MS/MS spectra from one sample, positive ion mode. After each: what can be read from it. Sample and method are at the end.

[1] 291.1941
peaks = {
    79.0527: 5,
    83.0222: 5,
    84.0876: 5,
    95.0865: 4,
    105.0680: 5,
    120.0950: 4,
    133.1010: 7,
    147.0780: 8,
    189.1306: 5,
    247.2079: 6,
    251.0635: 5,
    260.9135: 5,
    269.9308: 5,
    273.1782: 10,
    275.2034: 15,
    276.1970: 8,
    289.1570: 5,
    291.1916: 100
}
Best ion formula, uncertain: C18H27O3+. Eluted at 6.4 min.

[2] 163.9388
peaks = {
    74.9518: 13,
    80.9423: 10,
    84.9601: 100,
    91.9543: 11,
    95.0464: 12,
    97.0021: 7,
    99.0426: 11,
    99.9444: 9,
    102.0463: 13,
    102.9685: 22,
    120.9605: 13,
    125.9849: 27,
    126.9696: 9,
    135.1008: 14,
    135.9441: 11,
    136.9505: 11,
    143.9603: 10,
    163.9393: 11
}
Mass differences fit CO to 135.9441. Eluted at 15.0 min.

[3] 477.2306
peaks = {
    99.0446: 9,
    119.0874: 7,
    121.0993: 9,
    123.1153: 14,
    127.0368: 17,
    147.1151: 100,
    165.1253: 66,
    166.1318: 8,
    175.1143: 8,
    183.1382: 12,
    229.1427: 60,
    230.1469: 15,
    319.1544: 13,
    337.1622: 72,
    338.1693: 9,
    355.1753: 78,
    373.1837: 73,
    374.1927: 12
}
By mass alone: 99.0446 C5H7O2+. Eluted at 4.2 min.

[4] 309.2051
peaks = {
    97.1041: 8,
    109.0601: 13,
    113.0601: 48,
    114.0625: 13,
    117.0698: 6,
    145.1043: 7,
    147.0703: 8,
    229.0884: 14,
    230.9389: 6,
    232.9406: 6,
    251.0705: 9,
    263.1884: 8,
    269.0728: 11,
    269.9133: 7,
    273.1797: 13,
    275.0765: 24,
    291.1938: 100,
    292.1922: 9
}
Best ion formula, uncertain: C18H29O4+. Estimated probability 0.81. Eluted at 5.4 min.
Peak assignments: 291.1938 C18H27O3+ (H2O lost); 117.0698 C9H9+; 113.0601 C6H9O2+

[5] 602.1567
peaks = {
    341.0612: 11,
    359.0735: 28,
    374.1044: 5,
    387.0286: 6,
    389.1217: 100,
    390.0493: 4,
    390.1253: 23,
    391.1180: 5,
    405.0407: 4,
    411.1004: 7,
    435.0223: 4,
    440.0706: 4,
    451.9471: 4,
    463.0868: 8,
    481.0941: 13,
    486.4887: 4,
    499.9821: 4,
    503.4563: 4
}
Best ion formula, uncertain: C25H32NO14S+. Estimated probability 0.51. Eluted at 6.0 min.
Peak assignments: 435.0223 C15H15O13S+; 405.0407 C18H13O11+; 341.0612 C18H13O7+

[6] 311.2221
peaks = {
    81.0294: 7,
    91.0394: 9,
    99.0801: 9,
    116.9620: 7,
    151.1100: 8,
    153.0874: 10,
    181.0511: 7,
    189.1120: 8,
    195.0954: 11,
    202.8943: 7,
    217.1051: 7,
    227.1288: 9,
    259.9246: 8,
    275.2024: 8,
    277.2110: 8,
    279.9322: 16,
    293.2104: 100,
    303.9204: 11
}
Likely formula C18H30O4 ([M+H]+, ion C18H31O4+). Estimated probability 0.83. Eluted at 6.9 min.
Peak assignments: 293.2104 C18H29O3+ (H2O lost); 189.1120 C9H17O4+; 151.1100 C10H15O+; 99.0801 C6H11O+; 91.0394 C3H7O3+

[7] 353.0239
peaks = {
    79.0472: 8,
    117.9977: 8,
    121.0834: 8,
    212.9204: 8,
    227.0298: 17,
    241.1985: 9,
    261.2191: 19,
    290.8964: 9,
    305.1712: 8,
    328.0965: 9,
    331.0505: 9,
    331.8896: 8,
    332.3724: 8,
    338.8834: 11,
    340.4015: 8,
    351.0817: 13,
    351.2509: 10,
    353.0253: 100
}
Best ion formula, uncertain: C10H19NaO6PS2+. A better scan would help confirm this. Eluted at 6.2 min.

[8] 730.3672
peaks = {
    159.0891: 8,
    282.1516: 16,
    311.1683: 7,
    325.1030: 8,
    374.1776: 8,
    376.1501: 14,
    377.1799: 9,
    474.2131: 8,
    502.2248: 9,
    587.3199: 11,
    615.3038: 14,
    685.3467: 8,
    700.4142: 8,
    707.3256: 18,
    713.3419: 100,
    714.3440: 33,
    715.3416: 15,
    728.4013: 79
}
Best ion formula, uncertain: C37H48N9O7+. This ion alone may not settle the call. Eluted at 4.0 min.

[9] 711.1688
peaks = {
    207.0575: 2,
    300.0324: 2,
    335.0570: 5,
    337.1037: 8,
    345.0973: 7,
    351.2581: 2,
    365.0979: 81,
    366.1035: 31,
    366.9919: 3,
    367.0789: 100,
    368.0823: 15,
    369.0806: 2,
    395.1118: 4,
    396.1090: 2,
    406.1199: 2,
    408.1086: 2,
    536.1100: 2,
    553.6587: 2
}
Best ion formula, uncertain: C36H32NaO14+. Estimated probability 0.83. Eluted at 4.9 min.

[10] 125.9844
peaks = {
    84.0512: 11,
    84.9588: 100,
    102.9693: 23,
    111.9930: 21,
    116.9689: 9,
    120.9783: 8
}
Probably not a sample metabolite as such: calcium adduct ion, CaC3H4NO2+. Estimated probability 0.89. Eluted at 9.5 min.

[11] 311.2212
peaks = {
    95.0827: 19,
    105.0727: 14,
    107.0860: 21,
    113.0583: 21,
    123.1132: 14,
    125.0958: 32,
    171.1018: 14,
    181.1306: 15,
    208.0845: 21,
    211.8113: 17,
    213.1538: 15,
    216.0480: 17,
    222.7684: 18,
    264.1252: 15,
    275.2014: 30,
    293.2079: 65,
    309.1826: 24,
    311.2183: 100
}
Best ion formula, uncertain: C18H31O4+. Much of the strong signal is not assigned to this ion. Eluted at 4.6 min.

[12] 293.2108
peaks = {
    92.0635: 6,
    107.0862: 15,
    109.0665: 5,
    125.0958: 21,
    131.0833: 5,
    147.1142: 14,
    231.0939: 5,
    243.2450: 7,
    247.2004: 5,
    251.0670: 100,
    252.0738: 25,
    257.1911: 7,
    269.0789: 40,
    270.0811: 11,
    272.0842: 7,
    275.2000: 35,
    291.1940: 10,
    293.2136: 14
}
Best ion formula, uncertain: C18H29O3+. Much of the strong signal is not assigned to this ion. Eluted at 5.4 min.

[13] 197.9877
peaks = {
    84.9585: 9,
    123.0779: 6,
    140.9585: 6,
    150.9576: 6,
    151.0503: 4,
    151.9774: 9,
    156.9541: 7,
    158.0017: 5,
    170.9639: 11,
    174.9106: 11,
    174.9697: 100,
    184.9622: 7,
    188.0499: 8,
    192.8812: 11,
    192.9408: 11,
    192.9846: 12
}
Likely inorganic or metal-containing ion. A better scan would help confirm this. Estimated probability 0.78. Eluted at 8.1 min.

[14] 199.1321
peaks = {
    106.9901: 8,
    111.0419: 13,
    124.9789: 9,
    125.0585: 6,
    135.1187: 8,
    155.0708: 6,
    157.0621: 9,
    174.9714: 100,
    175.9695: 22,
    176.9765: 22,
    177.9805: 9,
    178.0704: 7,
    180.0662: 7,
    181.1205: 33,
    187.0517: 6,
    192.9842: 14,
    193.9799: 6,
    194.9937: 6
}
Best ion formula, uncertain: C11H19O3+. Much of the strong signal is not assigned to this ion. Eluted at 4.6 min.

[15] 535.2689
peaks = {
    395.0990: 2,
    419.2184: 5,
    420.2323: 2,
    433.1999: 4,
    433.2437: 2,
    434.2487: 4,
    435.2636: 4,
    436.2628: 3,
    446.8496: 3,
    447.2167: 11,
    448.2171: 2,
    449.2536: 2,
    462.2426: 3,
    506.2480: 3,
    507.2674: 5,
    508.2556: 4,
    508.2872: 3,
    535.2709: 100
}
Mass differences fit HCN to 508.2556. Eluted at 10.1 min.

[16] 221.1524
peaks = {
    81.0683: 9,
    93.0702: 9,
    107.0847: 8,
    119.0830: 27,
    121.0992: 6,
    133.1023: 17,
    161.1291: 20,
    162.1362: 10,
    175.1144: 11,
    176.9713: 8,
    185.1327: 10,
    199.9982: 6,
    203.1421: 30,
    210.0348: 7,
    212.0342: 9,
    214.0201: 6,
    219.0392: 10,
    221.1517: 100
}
Composition C14H21O2+; not identified further. Eluted at 4.9 min.

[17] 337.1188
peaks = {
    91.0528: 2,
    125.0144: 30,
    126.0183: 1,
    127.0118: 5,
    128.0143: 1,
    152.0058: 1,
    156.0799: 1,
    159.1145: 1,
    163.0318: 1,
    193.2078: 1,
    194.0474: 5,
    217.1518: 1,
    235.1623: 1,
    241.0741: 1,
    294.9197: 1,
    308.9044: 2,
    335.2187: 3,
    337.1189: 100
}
[M+H]+ of C19H17ClN4; best candidate, uncertain: Fenbuconazole, N#CC(CCc1ccc(Cl)cc1)(Cn1cncn1)c1ccccc1. A better scan would help confirm this. Estimated probability 0.50. Eluted at 6.2 min.
Ranked candidates for C19H17ClN4 [M+H]+: 0.50 Fenbuconazole, N#CC(CCc1ccc(Cl)cc1)(Cn1cncn1)c1ccccc1; 0.50 not listed
Peak assignments: 337.1189 precursor; 241.0741 C16H14Cl+ (C3H4N4 lost); 194.0474 C9H9ClN3+; 156.0799 C11H10N+; 125.0144 C7H6Cl+; 91.0528 C7H7+

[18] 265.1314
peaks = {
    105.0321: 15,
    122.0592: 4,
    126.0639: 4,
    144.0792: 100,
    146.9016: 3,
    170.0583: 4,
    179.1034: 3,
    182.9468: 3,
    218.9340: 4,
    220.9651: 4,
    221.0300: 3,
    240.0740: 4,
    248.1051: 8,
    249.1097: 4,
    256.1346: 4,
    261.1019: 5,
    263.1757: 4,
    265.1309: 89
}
[M+H]+ of C17H16N2O; best candidate, uncertain: N-[2-(1H-indol-3-yl)ethyl]benzamide, O=C(NCCc1c[nH]c2ccccc12)c1ccccc1. Class: Indoles and derivatives. A better scan would help confirm this. Estimated probability 0.62. Eluted at 4.7 min.
Ranked candidates for C17H16N2O [M+H]+: 0.62 N-[2-(1H-indol-3-yl)ethyl]benzamide, O=C(NCCc1c[nH]c2ccccc12)c1ccccc1; 0.04 2-[2-(1H-indol-3-yl)ethyliminomethyl]phenol, Oc1ccccc1C=NCCc1c[nH]c2ccccc12; 0.34 not listed
Peak assignments: 265.1309 precursor; 248.1051 C17H14NO+ (NH3 lost); 170.0583 C11H8NO+ (C6H9N lost); 144.0792 C10H10N+; 122.0592 C7H8NO+; 105.0321 C7H5O+

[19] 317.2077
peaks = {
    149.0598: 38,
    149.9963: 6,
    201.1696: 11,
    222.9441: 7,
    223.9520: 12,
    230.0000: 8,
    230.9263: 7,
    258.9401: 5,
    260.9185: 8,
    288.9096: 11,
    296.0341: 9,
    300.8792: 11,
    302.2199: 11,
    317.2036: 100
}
Best ion formula, uncertain: C18H30NaO3+. This ion alone may not settle the call. Eluted at 7.5 min.

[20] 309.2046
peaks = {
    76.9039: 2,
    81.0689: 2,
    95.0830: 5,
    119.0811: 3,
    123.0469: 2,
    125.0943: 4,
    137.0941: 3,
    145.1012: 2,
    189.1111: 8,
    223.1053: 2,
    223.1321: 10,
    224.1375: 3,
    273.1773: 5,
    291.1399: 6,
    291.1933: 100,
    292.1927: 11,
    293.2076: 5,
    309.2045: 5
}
Likely formula C18H28O4 ([M+H]+, ion C18H29O4+). Estimated probability 0.79. Eluted at 6.4 min.
Peak assignments: 309.2045 precursor; 291.1933 C18H27O3+ (H2O lost); 223.1321 C13H19O3+ (C5H10O lost); 189.1111 C9H17O4+; 125.0943 C8H13O+

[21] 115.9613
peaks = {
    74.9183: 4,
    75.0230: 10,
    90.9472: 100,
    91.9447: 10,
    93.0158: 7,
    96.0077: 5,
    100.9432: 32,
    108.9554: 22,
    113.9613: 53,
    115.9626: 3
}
Likely inorganic or metal-containing ion. Estimated probability 0.80. Eluted at 15.0 min.

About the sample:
Organism or sample type: Citrus sinensis
Acquired on: maXis 4G
Preparation in this study: Ethanol extraction of leaf, budwood and root tissue; LC-MS/MS on a Bruker maXis 4G qTOF; ethanol blanks run on plates.
Strain: Valencia scion
Disease rating: 3
Setting: orchard grove
Extract: ethanol
Material: Roots
Genotype: rootstock Swingle
Title: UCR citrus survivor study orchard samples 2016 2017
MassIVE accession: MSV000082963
